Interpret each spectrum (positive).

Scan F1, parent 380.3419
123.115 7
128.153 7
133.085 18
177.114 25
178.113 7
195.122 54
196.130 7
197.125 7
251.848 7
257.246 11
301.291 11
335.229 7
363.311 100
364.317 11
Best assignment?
Tentatively 3,6,9,12-Tetraoxatetracosan-1-ol, CCCCCCCCCCCCOCCOCCOCCOCCO or a related isomer (C20H42O5, [M+NH4]+). Likely class: Organooxygen compounds. Confidence 0.60. Elutes at 6.7 min.
Fragment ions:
- 363.311 C20H43O5+ loss of NH3
- 195.122 C8H19O5+
- 123.115 C9H15+
Candidates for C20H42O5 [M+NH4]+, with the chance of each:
- 3,6,9,12-Tetraoxatetracosan-1-ol, CCCCCCCCCCCCOCCOCCOCCOCCO: 0.60
- 2-[2-[2-[2-(10-methylundecoxy)ethoxy]ethoxy]ethoxy]ethanol, CC(C)CCCCCCCCCOCCOCCOCCOCCO: 0.08
- 2-[2-[2-[2-(3-methylundecoxy)ethoxy]ethoxy]ethoxy]ethanol, CCCCCCCCC(C)CCOCCOCCOCCOCCO: 0.03
- 2-[2-[2-[2-(9-methylundecoxy)ethoxy]ethoxy]ethoxy]ethanol, CCC(C)CCCCCCCCOCCOCCOCCOCCO: 0.03
- 2-[2-[2-[2-(5-methylundecoxy)ethoxy]ethoxy]ethoxy]ethanol, CCCCCCC(C)CCCCOCCOCCOCCOCCO: 0.03
- none of these: 0.23

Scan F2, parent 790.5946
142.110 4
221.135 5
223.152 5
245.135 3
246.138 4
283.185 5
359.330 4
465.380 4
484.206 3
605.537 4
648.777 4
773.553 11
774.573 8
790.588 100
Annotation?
Ion formula probably C39H84NO14+. This scan alone may not settle the call. Confidence 0.70. Elutes at 6.7 min.
Fragment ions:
- 790.588 C39H84NO14+ precursor
- 773.553 C39H81O14+ loss of NH3
- 605.537 C35H73O7+
- 465.380 C25H53O7+
- 359.330 C25H43O+
- 245.135 C12H21O5+
- 223.152 C10H23O5+
- 221.135 C10H21O5+

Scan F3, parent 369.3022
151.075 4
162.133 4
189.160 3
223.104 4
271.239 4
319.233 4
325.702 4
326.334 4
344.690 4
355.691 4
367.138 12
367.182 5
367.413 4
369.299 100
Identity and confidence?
Ion formula probably C22H41O4+. This scan alone may not settle the call. Elutes at 7.4 min.

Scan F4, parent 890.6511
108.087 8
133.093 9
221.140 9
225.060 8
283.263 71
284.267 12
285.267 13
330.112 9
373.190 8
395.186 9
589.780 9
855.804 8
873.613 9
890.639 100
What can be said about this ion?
Ion formula probably C48H93NO11P+. This scan alone may not settle the call. Confidence 0.73. Elutes at 7.5 min.
Fragment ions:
- 890.639 C48H93NO11P+ precursor
- 873.613 C48H90O11P+ loss of NH3
- 283.263 C18H35O2+
- 225.060 C7H13O8+
Candidates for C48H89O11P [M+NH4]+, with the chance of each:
- CCCCCC=CCC=CCCCCCCCC(=O)OCC(COP(=O)(O)OCC(CO)OC(=O)CCCCCCCCCCC)OC(=O)CCCCCCCCCCC: 0.09
- CCCCC=CCCCCCCCC(=O)OCC(COP(=O)(O)OCC(CO)OC(=O)CCCCCCCCCCC)OC(=O)CCCCCCCC=CCCCCCC: 0.09
- CCCC=CCC=CCCCCCCCC(=O)OCC(COP(=O)(O)OCC(CO)OC(=O)CCCCCCCCCCC)OC(=O)CCCCCCCCCCCCC: 0.05
- CCCCC=CCCCCCCCC(=O)OCC(COP(=O)(O)OCC(CO)OC(=O)CCCCCCCCCCCCC)OC(=O)CCCCCCCC=CCCCC: 0.04
- none of these: 0.73

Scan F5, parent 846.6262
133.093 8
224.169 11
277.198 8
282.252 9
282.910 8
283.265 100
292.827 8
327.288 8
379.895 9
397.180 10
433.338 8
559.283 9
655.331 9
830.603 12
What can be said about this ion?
C46H89NO10P+; most likely C46H85O10P as [M+NH4]+. No structure assigned. This scan alone may not settle the call. Confidence 0.70. Elutes at 7.5 min.
Fragment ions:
- 433.338 C24H50O4P+
- 327.288 C20H39O3+
- 283.265 C18H35O2+
- 277.198 C14H29O5+

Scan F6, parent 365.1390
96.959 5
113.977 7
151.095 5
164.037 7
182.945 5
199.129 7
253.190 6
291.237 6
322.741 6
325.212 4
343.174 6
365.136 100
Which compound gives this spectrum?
Ion formula C20H22NaO5+; adduct and structure open. Another ion of the same compound would help confirm this. Elutes at 7.5 min.

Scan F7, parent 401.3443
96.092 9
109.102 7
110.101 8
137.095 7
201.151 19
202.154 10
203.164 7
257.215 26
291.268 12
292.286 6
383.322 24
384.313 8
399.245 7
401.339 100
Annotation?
Ion formula probably C27H45O2+. This scan alone may not settle the call. Elutes at 8.1 min.

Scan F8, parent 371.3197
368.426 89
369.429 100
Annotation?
Ion formula C22H43O4+; adduct and structure open. Much of the strong signal is not assigned to this ion. Elutes at 8.4 min.

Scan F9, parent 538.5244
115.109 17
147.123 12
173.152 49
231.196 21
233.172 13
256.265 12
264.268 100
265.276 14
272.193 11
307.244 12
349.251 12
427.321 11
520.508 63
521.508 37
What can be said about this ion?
C34H68NO3+; most likely C34H67NO3 as [M+H]+. No structure assigned. Confidence 0.74. Elutes at 8.5 min.
Fragment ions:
- 520.508 C34H66NO2+ loss of H2O
- 264.268 C18H34N+
- 256.265 C16H34NO+
- 231.196 C13H27O3+
- 173.152 C10H21O2+

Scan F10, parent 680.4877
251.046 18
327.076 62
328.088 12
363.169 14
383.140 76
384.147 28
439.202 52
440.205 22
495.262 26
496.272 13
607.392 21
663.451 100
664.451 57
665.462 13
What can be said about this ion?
Ion formula probably C42H67NO4P+. Confidence 0.84. Elutes at 8.6 min.
Fragment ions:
- 664.451 C41H63NO4P+ loss of CH4
- 663.451 C42H64O4P+ loss of NH3
- 607.392 C38H56O4P+ loss of C4H11N
- 495.262 C30H40O4P+
- 439.202 C26H32O4P+
- 383.140 C22H24O4P+

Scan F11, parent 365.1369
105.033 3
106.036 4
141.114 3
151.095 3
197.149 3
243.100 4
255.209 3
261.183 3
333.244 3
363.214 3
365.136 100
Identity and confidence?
Ion formula C20H22NaO5+; adduct and structure open. Another ion of the same compound would help confirm this. Elutes at 8.6 min.

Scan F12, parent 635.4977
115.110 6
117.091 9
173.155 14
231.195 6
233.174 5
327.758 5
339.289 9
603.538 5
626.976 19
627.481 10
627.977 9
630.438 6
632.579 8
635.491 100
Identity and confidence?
Ion formula probably C37H67N2O6+. Another ion of the same compound would help confirm this. Elutes at 9.0 min.

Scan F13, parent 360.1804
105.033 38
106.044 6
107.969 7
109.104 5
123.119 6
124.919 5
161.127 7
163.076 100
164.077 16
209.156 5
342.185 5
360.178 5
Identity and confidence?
Tentatively Di(propylene glycol) dibenzoate, CC(COCC(C)OC(=O)c1ccccc1)OC(=O)c1ccccc1 or a related isomer (C20H22O5, [M+NH4]+). This scan alone may not settle the call. Confidence 0.61. Elutes at 9.3 min.
Fragment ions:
- 360.178 C20H26NO5+ precursor
- 163.076 C10H11O2+
- 105.033 C7H5O+
Candidates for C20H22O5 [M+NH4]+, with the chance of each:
- Di(propylene glycol) dibenzoate, CC(COCC(C)OC(=O)c1ccccc1)OC(=O)c1ccccc1: 0.25
- 2-(2-benzoyloxypropoxy)propyl benzoate, CC(COC(=O)c1ccccc1)OCC(C)OC(=O)c1ccccc1: 0.10
- 3-(3-benzoyloxypropoxy)propyl benzoate, O=C(OCCCOCCCOC(=O)c1ccccc1)c1ccccc1: 0.07
- 2-(1-benzoyloxypropan-2-yloxy)propyl benzoate, CC(COC(=O)c1ccccc1)OC(C)COC(=O)c1ccccc1: 0.06
- none of these: 0.52

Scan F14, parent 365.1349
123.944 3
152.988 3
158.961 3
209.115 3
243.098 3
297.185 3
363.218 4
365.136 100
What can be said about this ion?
Ion formula probably C20H22NaO5+. This scan alone may not settle the call. Elutes at 9.3 min.

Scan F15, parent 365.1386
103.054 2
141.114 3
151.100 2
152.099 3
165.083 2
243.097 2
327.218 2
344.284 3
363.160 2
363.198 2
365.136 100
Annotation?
Ion formula probably C20H22NaO5+. This scan alone may not settle the call. Elutes at 9.5 min.

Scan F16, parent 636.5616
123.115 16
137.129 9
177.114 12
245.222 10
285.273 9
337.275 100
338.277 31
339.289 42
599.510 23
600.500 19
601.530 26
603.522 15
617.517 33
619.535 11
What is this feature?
Ion formula probably C39H74NO5+. Confidence 0.76. Elutes at 9.6 min.
Fragment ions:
- 339.289 C21H39O3+
- 245.222 C18H29+
- 123.115 C9H15+

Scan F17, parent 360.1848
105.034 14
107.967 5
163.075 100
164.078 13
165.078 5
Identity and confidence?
Likely Di(propylene glycol) dibenzoate, CC(COCC(C)OC(=O)c1ccccc1)OC(=O)c1ccccc1 or a close isomer (C20H22O5, [M+NH4]+). Confidence 0.80. Elutes at 9.8 min.
Fragment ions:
- 163.075 C10H11O2+
- 105.034 C7H5O+
Candidates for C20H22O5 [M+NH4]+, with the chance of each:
- Di(propylene glycol) dibenzoate, CC(COCC(C)OC(=O)c1ccccc1)OC(=O)c1ccccc1: 0.33
- 2-(2-benzoyloxypropoxy)propyl benzoate, CC(COC(=O)c1ccccc1)OCC(C)OC(=O)c1ccccc1: 0.14
- 2-(1-benzoyloxypropan-2-yloxy)propyl benzoate, CC(COC(=O)c1ccccc1)OC(C)COC(=O)c1ccccc1: 0.06
- 3-(3-benzoyloxypropoxy)propyl benzoate, O=C(OCCCOCCCOC(=O)c1ccccc1)c1ccccc1: 0.04
- none of these: 0.43

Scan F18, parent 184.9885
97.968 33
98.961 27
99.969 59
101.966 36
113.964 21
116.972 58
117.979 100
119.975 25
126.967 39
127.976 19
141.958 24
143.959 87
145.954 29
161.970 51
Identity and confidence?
Likely inorganic or metal-containing ion. This scan alone may not settle the call. Confidence 0.60. Elutes at 9.9 min.

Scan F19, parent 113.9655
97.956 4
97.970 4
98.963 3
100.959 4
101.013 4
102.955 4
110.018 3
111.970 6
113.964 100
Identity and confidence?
Likely inorganic or metal-containing ion. Confidence 0.80. Elutes at 9.9 min.

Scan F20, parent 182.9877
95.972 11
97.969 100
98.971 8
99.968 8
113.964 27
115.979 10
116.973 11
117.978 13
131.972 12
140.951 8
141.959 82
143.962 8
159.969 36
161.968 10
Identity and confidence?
Likely inorganic or metal-containing ion. Confidence 0.80. Elutes at 10.0 min.

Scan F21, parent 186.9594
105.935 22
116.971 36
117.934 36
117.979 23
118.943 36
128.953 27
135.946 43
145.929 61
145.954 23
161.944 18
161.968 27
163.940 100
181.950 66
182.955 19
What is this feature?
Likely inorganic or metal-containing ion. Confidence 0.80. Elutes at 10.0 min.

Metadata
Organism or sample type: Homo sapiens
Mass spectrometer: maXis
Material: skin swab
Data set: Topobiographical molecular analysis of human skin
